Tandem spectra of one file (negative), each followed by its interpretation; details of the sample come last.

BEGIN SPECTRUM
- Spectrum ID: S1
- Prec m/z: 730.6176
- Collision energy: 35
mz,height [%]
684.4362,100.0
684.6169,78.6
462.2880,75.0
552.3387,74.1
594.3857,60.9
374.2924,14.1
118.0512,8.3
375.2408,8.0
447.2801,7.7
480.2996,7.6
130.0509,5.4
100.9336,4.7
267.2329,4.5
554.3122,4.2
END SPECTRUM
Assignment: Tentative composition C42H84NO8-. This ion alone may not settle the call. Some main peaks are unassigned, so the spectrum may be mixed. The spectrum may be mixed. Retention 9.0 min.

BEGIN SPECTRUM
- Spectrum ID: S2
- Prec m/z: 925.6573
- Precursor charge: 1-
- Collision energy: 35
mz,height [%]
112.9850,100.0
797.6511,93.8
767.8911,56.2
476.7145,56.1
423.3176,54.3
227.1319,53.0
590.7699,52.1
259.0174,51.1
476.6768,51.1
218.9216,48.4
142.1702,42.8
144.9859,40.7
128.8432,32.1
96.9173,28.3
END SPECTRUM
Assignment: Tentative composition C49H95N2NaO10P-. This ion alone may not settle the call. Some main peaks are unassigned, so the spectrum may be mixed. Retention 9.0 min.

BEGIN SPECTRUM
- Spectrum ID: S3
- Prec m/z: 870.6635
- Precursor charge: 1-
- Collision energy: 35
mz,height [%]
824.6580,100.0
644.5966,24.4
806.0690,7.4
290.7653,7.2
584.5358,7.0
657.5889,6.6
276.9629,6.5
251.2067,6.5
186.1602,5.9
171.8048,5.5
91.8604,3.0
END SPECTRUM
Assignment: Tentative composition C49H92NO11-. Retention 9.0 min.
Assigned peaks: 584.5358: C39H70NO2- | 644.5966: C42H78NO3- | 824.6580: C48H90NO9- (loss of CH2O2)

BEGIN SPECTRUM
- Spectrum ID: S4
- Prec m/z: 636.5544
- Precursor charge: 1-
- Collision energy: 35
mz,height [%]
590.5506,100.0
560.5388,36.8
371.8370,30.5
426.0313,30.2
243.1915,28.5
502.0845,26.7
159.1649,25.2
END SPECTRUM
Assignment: Tentative composition C39H74NO5-. Some main peaks are unassigned, so the spectrum may be mixed. Retention 9.1 min.

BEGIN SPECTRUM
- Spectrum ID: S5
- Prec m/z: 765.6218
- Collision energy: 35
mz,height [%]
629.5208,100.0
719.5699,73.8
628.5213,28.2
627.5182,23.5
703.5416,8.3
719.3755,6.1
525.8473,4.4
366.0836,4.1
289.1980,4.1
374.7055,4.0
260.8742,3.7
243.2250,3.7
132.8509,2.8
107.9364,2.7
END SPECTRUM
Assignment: Composition C46H85O8-; not identified further. This ion alone may not settle the call. Some main peaks are unassigned, so the spectrum may be mixed. The spectrum may be mixed. Retention 9.1 min.

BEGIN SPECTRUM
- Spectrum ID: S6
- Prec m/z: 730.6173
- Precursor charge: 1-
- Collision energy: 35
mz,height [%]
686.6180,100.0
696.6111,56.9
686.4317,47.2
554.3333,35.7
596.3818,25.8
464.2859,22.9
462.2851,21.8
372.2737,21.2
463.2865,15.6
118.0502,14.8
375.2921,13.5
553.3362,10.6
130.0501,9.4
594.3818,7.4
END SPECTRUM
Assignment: Tentative composition C42H84NO8-. This ion alone may not settle the call. Retention 9.1 min.

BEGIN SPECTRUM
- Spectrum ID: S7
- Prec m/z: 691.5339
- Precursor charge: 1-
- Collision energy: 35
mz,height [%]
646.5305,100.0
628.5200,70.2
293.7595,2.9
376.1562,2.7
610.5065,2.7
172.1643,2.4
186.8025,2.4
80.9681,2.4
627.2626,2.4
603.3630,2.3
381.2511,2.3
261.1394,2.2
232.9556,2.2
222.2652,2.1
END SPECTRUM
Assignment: Reads as inorganic or metal-containing ion. A better scan would help confirm this. Retention 9.1 min.

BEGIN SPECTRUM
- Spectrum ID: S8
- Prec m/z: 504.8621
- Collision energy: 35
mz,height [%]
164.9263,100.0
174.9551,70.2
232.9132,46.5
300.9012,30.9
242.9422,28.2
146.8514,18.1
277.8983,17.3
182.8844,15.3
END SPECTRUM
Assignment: Reads as inorganic or metal-containing ion. Retention 9.1 min.

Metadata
Sample origin: Homo sapiens
Instrument: Obitrap ID-X Tribrid
Study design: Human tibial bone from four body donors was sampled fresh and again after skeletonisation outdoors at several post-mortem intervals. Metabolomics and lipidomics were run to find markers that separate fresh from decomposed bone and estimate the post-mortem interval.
Sample: time: 219 days post-mortem; material: tibial bone; method: HILIC, negative ESI, metabolomics; decomposition stage: Skeletonised; clinical group: deceased body donor
Dataset: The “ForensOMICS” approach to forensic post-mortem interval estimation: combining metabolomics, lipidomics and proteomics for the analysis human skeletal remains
